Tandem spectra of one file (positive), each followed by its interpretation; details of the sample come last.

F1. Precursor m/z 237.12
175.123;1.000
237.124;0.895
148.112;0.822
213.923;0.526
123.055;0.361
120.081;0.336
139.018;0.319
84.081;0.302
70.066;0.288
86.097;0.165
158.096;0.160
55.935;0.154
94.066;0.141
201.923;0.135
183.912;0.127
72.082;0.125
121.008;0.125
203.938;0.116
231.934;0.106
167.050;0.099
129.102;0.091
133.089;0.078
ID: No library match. Formula: undetermined. Small ions: 129.102 C6H13N2O+, 94.066 C6H8N+. tR 50 s.

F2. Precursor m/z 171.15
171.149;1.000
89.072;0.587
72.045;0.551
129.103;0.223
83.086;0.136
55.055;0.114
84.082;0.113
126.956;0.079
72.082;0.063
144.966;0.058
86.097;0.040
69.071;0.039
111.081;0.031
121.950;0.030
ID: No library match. Formula: undetermined. Small ions: 129.103 C6H13N2O+, 111.081 C7H11O+, 89.072 C3H9N2O+, 86.097 C5H12N+. tR 50 s.

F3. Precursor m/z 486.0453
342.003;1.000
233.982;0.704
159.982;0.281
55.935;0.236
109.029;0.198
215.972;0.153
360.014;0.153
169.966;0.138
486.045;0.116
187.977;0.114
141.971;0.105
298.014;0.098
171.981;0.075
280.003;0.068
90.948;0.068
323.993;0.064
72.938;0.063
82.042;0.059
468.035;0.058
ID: Likely iron adduct ion: FeC18H22O12+. tR 52 s.

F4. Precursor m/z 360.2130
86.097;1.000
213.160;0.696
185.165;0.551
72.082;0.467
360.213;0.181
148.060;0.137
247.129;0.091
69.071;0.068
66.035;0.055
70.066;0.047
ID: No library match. Formula: undetermined. Small ions: 86.097 C5H12N+. tR 52 s.

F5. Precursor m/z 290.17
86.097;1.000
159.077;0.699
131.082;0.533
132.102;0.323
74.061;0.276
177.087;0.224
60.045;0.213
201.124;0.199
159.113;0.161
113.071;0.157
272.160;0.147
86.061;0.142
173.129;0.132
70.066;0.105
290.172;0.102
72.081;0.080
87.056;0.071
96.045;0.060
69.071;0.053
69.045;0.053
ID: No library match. Formula: undetermined. Small ions: 173.129 C8H17N2O2+, 159.113 C7H15N2O2+, 159.077 C6H11N2O3+, 132.102 C6H14NO2+, 131.082 C5H11N2O2+, 113.071 C5H9N2O+, 96.045 C5H6NO+, 87.056 C3H7N2O+, 86.097 C5H12N+, 72.081 C4H10N+. tR 53 s.

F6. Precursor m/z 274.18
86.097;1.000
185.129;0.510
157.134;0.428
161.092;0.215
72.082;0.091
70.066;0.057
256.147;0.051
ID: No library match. Formula: undetermined. Small ions: 86.097 C5H12N+. tR 53 s.

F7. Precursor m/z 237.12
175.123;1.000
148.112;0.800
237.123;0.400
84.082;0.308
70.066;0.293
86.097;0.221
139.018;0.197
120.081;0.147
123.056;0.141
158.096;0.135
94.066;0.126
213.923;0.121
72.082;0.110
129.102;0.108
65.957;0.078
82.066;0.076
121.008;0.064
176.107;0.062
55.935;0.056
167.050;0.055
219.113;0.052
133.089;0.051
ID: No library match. Formula: undetermined. Small ions: 129.102 C6H13N2O+, 94.066 C6H8N+, 86.097 C5H12N+. tR 54 s.

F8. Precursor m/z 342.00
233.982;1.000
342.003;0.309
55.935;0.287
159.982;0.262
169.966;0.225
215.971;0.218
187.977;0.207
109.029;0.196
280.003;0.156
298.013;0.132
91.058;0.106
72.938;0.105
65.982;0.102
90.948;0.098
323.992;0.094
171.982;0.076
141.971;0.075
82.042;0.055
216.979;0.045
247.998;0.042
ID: Likely inorganic or metal-containing ion. tR 54 s.

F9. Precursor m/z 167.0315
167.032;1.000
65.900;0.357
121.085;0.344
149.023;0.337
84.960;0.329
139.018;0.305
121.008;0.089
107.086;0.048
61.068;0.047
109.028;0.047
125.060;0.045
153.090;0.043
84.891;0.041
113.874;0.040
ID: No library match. Formula: undetermined. tR 55 s.

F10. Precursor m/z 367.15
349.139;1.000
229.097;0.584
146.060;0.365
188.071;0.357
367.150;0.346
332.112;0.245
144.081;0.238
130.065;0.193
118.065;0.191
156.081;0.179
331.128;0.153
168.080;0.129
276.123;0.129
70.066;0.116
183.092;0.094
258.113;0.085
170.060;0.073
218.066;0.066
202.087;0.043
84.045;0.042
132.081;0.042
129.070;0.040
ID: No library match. Formula: undetermined. Small ions: 156.081 C11H10N+, 146.060 C9H8NO+, 144.081 C10H10N+, 130.065 C9H8N+, 118.065 C8H8N+. tR 56 s.

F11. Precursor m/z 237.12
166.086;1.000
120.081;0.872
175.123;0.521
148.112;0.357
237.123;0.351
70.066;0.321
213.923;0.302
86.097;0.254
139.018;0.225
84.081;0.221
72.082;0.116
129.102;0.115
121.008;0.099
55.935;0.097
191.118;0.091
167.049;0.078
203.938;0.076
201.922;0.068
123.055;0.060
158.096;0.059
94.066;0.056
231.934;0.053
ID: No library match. Formula: undetermined. Small ions: 129.102 C6H13N2O+, 94.066 C6H8N+, 86.097 C5H12N+. tR 56 s.

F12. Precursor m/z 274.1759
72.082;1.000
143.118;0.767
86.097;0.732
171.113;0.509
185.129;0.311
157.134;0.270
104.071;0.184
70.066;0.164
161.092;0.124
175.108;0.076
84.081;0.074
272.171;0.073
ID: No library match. Formula: undetermined. Small ions: 171.113 C8H15N2O2+, 161.092 C6H13N2O3+, 157.134 C8H17N2O+, 143.118 C7H15N2O+, 104.071 C4H10NO2+, 86.097 C5H12N+, 84.081 C5H10N+. tR 56 s.

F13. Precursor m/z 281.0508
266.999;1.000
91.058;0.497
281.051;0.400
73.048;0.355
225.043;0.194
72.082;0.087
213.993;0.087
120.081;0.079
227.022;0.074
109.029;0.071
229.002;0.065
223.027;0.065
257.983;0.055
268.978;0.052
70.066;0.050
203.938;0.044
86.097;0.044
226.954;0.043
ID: Likely siloxane background ion. tR 57 s.

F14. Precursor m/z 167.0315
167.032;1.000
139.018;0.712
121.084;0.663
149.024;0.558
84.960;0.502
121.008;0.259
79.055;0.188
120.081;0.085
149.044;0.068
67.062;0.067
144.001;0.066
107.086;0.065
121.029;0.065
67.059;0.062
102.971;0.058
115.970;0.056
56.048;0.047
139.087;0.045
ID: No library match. Formula: undetermined. tR 57 s.

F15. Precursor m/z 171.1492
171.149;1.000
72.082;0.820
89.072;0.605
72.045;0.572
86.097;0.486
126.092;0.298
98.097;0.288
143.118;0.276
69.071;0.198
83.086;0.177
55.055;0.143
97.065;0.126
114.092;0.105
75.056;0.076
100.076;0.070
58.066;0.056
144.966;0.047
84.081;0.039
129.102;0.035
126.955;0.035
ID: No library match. Formula: undetermined. Small ions: 143.118 C7H15N2O+, 126.092 C7H12NO+, 114.092 C6H12NO+, 100.076 C5H10NO+, 98.097 C6H12N+, 97.065 C6H9O+, 89.072 C3H9N2O+, 86.097 C5H12N+, 83.086 C6H11+. tR 58 s.

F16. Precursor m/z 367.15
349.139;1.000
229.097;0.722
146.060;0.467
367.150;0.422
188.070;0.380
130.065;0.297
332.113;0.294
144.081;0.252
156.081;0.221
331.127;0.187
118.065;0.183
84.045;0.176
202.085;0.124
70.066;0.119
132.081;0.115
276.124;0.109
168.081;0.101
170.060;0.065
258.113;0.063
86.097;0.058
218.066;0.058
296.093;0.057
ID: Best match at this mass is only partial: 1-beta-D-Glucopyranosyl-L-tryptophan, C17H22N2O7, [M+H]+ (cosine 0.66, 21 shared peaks). Formula: undetermined. Small ions: 156.081 C11H10N+, 132.081 C9H10N+, 130.065 C9H8N+, 118.065 C8H8N+, 86.097 C5H12N+. tR 58 s.

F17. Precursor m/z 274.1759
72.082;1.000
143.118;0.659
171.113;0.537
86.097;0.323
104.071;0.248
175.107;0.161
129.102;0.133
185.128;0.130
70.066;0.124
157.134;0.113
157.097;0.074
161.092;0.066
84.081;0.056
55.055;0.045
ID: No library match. Formula: undetermined. Small ions: 171.113 C8H15N2O2+, 161.092 C6H13N2O3+, 157.134 C8H17N2O+, 157.097 C7H13N2O2+, 143.118 C7H15N2O+, 129.102 C6H13N2O+, 104.071 C4H10NO2+, 86.097 C5H12N+, 84.081 C5H10N+. tR 59 s.

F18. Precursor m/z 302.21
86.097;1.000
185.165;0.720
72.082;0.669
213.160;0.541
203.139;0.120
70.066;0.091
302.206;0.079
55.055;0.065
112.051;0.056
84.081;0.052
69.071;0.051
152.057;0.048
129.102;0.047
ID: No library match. Formula: undetermined. Small ions: 86.097 C5H12N+, 84.081 C5H10N+. tR 59 s.

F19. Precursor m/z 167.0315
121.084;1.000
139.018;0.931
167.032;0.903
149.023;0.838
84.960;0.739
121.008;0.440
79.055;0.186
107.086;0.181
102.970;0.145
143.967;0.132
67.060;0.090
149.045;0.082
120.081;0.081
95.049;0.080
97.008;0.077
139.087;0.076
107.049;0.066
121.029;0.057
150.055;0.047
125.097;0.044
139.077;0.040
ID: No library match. Formula: undetermined. Small ions: 95.049 C6H7O+. tR 59 s.

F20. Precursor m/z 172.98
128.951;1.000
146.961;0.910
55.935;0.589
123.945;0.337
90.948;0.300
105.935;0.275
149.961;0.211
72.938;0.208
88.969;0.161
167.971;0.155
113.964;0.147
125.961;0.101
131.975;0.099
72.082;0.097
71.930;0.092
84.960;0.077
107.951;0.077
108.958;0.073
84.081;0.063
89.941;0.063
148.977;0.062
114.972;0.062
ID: Likely inorganic or metal-containing ion. tR 60 s.

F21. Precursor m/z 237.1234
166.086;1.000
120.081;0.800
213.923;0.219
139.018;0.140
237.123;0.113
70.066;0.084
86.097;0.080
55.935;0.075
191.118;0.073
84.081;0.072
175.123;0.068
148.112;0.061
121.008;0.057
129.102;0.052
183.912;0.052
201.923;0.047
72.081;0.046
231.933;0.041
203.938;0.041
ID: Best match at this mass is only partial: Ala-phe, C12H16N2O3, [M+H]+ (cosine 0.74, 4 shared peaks). Formula: undetermined. Small ions: 129.102 C6H13N2O+, 120.081 C8H10N+, 86.097 C5H12N+, 84.081 C5H10N+. tR 61 s.

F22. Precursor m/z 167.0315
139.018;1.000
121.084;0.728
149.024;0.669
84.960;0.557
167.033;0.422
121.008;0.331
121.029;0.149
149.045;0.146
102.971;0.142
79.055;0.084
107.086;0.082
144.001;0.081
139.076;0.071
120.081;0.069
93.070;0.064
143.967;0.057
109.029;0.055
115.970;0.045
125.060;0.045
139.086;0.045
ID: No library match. Formula: undetermined. tR 61 s.

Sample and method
Organism or sample type: Botrytis cinerea
Mass spectrometer: Q Exactive Plus
Preparation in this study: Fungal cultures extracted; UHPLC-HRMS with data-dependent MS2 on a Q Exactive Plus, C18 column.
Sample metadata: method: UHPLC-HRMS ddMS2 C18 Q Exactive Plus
Title: environmental fungi dataset 01
